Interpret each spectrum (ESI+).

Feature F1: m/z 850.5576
146.9850 = 37 <C4H4O4P+>
174.9500 = 7
184.0747 = 100
200.9483 = 8
221.9709 = 7
222.0136 = 19
226.9533 = 12
310.9252 = 13
446.8921 = 7
577.5146 = 7
599.4598 = 7
599.5008 = 12 <C39H67O4+>
722.4869 = 7
723.4530 = 10 <C40H68O9P+ (C7H13NO lost)>
723.4991 = 9
777.5737 = 8
780.5638 = 9
781.5238 = 9
782.4842 = 10
782.5609 = 17
783.5782 = 9
793.5640 = 9
-> Tentatively the lipid PS 41:6 (C47H80NO10P, [M+H]+). tR 7.9 min.

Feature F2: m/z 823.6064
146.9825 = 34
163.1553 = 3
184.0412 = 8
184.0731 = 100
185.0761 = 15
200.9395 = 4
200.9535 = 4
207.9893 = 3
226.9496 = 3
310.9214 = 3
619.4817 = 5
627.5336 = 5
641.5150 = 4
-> Best ion formula, uncertain: C47H85NO8P+. tR 8.2 min.

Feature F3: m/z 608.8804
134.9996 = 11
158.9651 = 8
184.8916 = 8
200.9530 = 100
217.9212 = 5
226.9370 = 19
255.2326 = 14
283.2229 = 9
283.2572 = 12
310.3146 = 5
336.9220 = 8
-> Reads as inorganic or metal-containing ion. tR 8.7 min.

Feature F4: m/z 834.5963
146.9822 = 17
184.0726 = 100 <C5H15NO4P+>
185.0770 = 8
208.0047 = 5
226.9447 = 6
283.0120 = 3
629.5543 = 5 <C41H73O4+>
649.5067 = 3
651.5308 = 17
652.5414 = 6
652.5939 = 8
653.5454 = 4
775.5628 = 3
776.5283 = 4
776.5823 = 3
777.5817 = 4 <C46H82O7P+ (C2H3NO lost)>
-> Likely formula C48H84NO8P ([M+H]+, ion C48H85NO8P+). Likely class: Glycerophospholipids. tR 8.1 min.

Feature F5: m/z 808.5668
109.0970 = 7
120.9699 = 6
125.0023 = 8
135.0029 = 9
135.1185 = 6
146.9804 = 20
148.9793 = 7
158.9633 = 6
164.9936 = 14 <C4H6O5P+>
184.0731 = 100 <C5H15NO4P+>
206.0569 = 7 <C7H13NO4P+>
207.9960 = 9
228.9791 = 6
301.1390 = 8 <C11H26O7P+>
603.4716 = 7 <C34H68O6P+>
625.4734 = 8
625.5137 = 15
626.4966 = 6 <C36H68NO7+ (C6H15O4P lost)>
675.1444 = 6
749.5159 = 7
750.5281 = 11 <C39H77NO10P+ (C3H6O lost)>
751.4857 = 6
-> Likely formula C42H82NO11P ([M+H]+, ion C42H83NO11P+). tR 5.9 min.
Ranked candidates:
  CCCCCCCCCCCCCCCC(=O)OCC(COP(=O)([O-])OCC[N+](C)(C)C)OC(=O)CCCCCCCC1OOC(CCCCCCCC)O1 as [M+H]+ (0.46)
  CCCCCCCCCCCCCCCC(=O)OCC(COP(=O)(O)OCC[N+](C)(C)C)OC(=O)CCCCCCCC1OOOC1CCCCCCCC as [M]+ (0.08)
  something else (0.46)

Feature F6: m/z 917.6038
146.9791 = 10
259.1667 = 31 <C17H23O2+>
415.1727 = 100 <C23H27O7+>
416.1729 = 27
471.2278 = 83 <C34H31O2+>
472.2389 = 27
527.2985 = 78 <C31H43O7+>
528.2482 = 12
528.3045 = 32
529.3036 = 11
563.2189 = 18
581.2051 = 12
581.2424 = 33 <C32H37O10+>
582.2379 = 12
599.4792 = 12 <C42H63O2+>
619.2544 = 12
619.2907 = 17 <C36H43O9+>
620.2943 = 12
637.2917 = 11
675.3566 = 18 <C40H51O9+>
731.4116 = 25 <C44H59O9+ (C12H26O lost)>
782.5553 = 15
-> Best ion formula, uncertain: C56H85O10+. tR 8.6 min.
Ranked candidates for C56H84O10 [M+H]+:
  CC(C)(C)c1cc(CCC(=O)OCC(CO)(COC(=O)CCc2cc(C(C)(C)C)c(O)c(C(C)(C)C)c2)COC(=O)CCc2cc(C(C)(C)C)c(O)c(C(C)(C)C)c2)cc(C(C)(C)C)c1O (0.41)
  something else (0.59)

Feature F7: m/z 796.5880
146.9818 = 17
184.0721 = 100 <C5H15NO4P+>
185.0791 = 8 <C9H13O4+>
186.0792 = 6
226.9556 = 4
538.5155 = 12
539.5137 = 3
613.4967 = 4
625.5102 = 3
723.4935 = 4
737.5195 = 4
-> Likely formula C45H82NO8P ([M+H]+, ion C45H83NO8P+). tR 7.3 min.

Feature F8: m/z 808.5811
146.9821 = 46
184.0741 = 100
185.0726 = 3
207.9971 = 3
603.5350 = 11 <C39H71O4+>
604.5367 = 5
605.5389 = 4
625.5148 = 18
626.5228 = 8
627.5312 = 6
749.5087 = 13 <C43H74O8P+ (C3H9N lost)>
750.5150 = 6
751.5201 = 5 <C43H76O8P+ (C3H7N lost)>
808.5793 = 15 <C46H83NO8P+ precursor>
-> Probably PC 38:5, C46H82NO8P, as [M+H]+. This scan alone may not settle the call. tR 7.4 min.

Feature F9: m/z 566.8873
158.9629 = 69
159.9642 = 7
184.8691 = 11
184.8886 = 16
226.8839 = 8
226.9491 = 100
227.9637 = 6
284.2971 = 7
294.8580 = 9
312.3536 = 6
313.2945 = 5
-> Reads as salt cluster ion (C8O8F12Na5+). tR 9.1 min.

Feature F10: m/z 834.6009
124.9972 = 5
146.9846 = 27 <C4H4O4P+>
158.9662 = 9
174.9565 = 5
184.0737 = 100
185.0717 = 5
200.9537 = 7
208.0003 = 8 <C5H7NO6P+>
226.9518 = 26
362.9281 = 5
651.5283 = 23
652.5372 = 10 <C39H75NO4P+ (C9H10O4 lost)>
652.5970 = 11
653.5707 = 5
654.6106 = 4
768.5926 = 5 <C44H83NO7P+ (C4H2O lost)>
775.5184 = 7 <C45H76O8P+ (C3H9N lost)>
776.4554 = 4
776.5547 = 10 <C45H79NO7P+ (C3H6O lost)>
777.5982 = 13
778.6035 = 5
808.4691 = 4
-> Likely formula C48H84NO8P ([M+H]+, ion C48H85NO8P+). tR 8.7 min.

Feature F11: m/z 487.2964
145.1024 = 4
158.9750 = 4
184.0732 = 6
263.0458 = 93 <C13H12O4P+>
264.0460 = 11
319.1081 = 100 <C17H20O4P+ (C12H24 lost)>
320.1144 = 29
375.1168 = 14
375.1728 = 96 <C21H28O4P+ (C8H16 lost)>
376.1802 = 9
377.1708 = 4
431.2371 = 16 <C25H36O4P+ (C4H8 lost)>
485.1068 = 8
-> [M+H]+ of C29H43O4P; best candidate, uncertain: CC(C)(C)c1cc2c(c(C(C)(C)C)c1)OP(=O)(O)Oc1c(cc(C(C)(C)C)cc1C(C)(C)C)C2. Likely class: Organic phosphoric acids and derivatives. tR 7.1 min.
Ranked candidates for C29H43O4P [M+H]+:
  CC(C)(C)c1cc2c(c(C(C)(C)C)c1)OP(=O)(O)Oc1c(cc(C(C)(C)C)cc1C(C)(C)C)C2 (0.58)
  something else (0.42)

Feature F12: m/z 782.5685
146.9606 = 4
146.9833 = 23 <C4H4O4P+>
164.9927 = 5 <C2H7NaO5P+>
184.0735 = 100
200.9526 = 4
216.9214 = 6
226.9538 = 11
378.9108 = 4
577.5187 = 6
599.4958 = 5
723.5004 = 7
782.5739 = 4 <C42H82NNaO8P+ precursor>
-> Best ion formula, uncertain: C42H82NNaO8P+. tR 9.0 min.

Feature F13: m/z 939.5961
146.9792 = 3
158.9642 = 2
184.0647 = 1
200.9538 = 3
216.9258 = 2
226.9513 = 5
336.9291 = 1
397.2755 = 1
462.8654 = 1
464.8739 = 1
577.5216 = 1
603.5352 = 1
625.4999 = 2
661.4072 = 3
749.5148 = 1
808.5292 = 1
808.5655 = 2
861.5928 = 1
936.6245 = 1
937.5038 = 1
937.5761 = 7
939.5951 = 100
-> Best ion formula, uncertain: C51H88O13P+. This scan alone may not settle the call. tR 8.6 min.

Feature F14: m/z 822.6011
146.9825 = 9 <C4H4O4P+>
158.9697 = 7 <CH4O7P+>
174.9520 = 9
184.0363 = 8 <C4H11NO5P+>
184.0733 = 100 <C5H15NO4P+>
200.9537 = 10
206.0553 = 6
207.9854 = 6
222.0132 = 16
226.9567 = 27
352.8118 = 6
617.5503 = 8 <C40H73O4+>
618.5538 = 7
640.5251 = 6
641.5243 = 5
749.5189 = 6
760.4984 = 7
763.5428 = 10
765.5547 = 7
776.5048 = 7
776.5735 = 7
822.5984 = 11 <C47H85NO8P+ precursor>
-> Best ion formula, uncertain: C47H85NO8P+. tR 8.5 min.

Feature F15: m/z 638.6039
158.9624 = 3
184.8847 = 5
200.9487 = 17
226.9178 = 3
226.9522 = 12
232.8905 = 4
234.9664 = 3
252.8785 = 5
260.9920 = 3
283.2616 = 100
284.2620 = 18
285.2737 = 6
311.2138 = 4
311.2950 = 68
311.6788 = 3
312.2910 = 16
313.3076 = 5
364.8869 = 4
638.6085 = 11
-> Tentative formulas, best first: C40H80NO4+ (score 0.64, explains 43%). Under C40H80NO4+: fragments: 313.3076 C20H41O2+, 312.2910 C19H38NO2+, 311.2950 C20H39O2+, 283.2616 C18H35O2+. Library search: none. tR 8.9 min.

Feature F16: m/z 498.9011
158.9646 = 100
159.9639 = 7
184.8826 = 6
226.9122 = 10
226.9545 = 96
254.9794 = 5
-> Reads as inorganic or metal-containing ion. tR 8.7 min.

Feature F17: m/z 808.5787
146.9809 = 42
184.0281 = 5
184.0721 = 100 <C5H15NO4P+>
207.9946 = 7
603.5327 = 9 <C39H71O4+>
604.5342 = 4
625.5208 = 16
626.5187 = 6
627.5296 = 7
749.5085 = 11 <C43H74O8P+ (C3H9N lost)>
750.5126 = 6 <C42H73NO8P+ (C4H10 lost)>
751.5286 = 4 <C43H76O8P+ (C3H7N lost)>
808.5879 = 14 <C46H83NO8P+ precursor>
-> Probably PC 38:5, C46H82NO8P, as [M+H]+. This scan alone may not settle the call. tR 6.9 min.

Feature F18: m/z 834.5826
146.9823 = 22
184.0753 = 100 <C12H10NO+>
185.0749 = 8
207.9948 = 5
226.9527 = 6
574.5203 = 4
629.5524 = 3
649.4431 = 3
649.5312 = 3
651.5236 = 15
652.5351 = 6
652.5972 = 5
653.5441 = 3
653.5958 = 5 <C41H82O3P+ (C3H3NO8 lost)>
775.5176 = 5 <C41H76O11P+ (C3H9N lost)>
776.4890 = 4
776.5654 = 6
776.6135 = 4
778.6243 = 5
832.5974 = 4
-> Tentatively the lipid PC 36:2;O3 (C44H84NO11P, [M+H]+). tR 8.2 min.

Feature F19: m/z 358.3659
98.9706 = 3
105.0412 = 4
106.0937 = 4
149.0206 = 3
175.0338 = 3
314.3415 = 5 <C20H44NO+ (C2H4O lost)>
340.3565 = 19 <C22H46NO+ (H2O lost)>
358.3657 = 100 <C22H48NO2+ precursor>
-> Ion formula C22H48NO2+; adduct and structure open. This scan alone may not settle the call. tR 6.1 min.
Ranked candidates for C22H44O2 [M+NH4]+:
  behenic-acid, CCCCCCCCCCCCCCCCCCCCCC(=O)O (0.12)
  something else (0.88)

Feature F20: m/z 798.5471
146.9511 = 3
146.9817 = 13
179.0959 = 3
184.0745 = 100
185.0408 = 4
185.0772 = 9
308.2961 = 3
344.9449 = 4
413.2525 = 4
538.4475 = 4 <C32H60NO5+>
538.5158 = 22 <C34H68NO3+>
539.5125 = 9 <C38H67O+>
591.5299 = 4
603.5388 = 4
738.5189 = 5
782.5681 = 4
-> Likely formula C40H80NO12P ([M+H]+, ion C40H81NO12P+). Likely class: Sphingolipids. This scan alone may not settle the call. tR 7.0 min.

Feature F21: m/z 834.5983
110.1069 = 3
120.9760 = 4
146.9821 = 19
164.9925 = 4
184.0741 = 100
185.0765 = 10
186.0773 = 6
206.0568 = 5 <C7H13NO4P+>
207.9995 = 7 <C5H7NO6P+>
283.0151 = 4 <C15H8O4P+>
413.2732 = 5
575.5114 = 3
629.5386 = 5
650.5806 = 4
651.5330 = 15
652.5975 = 10
653.5536 = 6 <C43H73O4+ (C5H12NO4P lost)>
775.4825 = 4
775.5547 = 6 <C46H80O7P+ (C2H5NO lost)>
776.5219 = 3
776.5774 = 6
834.6076 = 7 <C48H85NO8P+ precursor>
-> Likely formula C48H84NO8P ([M+H]+, ion C48H85NO8P+). tR 7.6 min.

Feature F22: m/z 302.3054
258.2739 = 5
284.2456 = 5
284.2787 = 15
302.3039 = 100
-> Best ion formula, uncertain: C18H40NO2+. tR 5.2 min.

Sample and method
Acquired on: maXis
Method: positive mode LC-MS/MS, maXis
Run type: blank
Title: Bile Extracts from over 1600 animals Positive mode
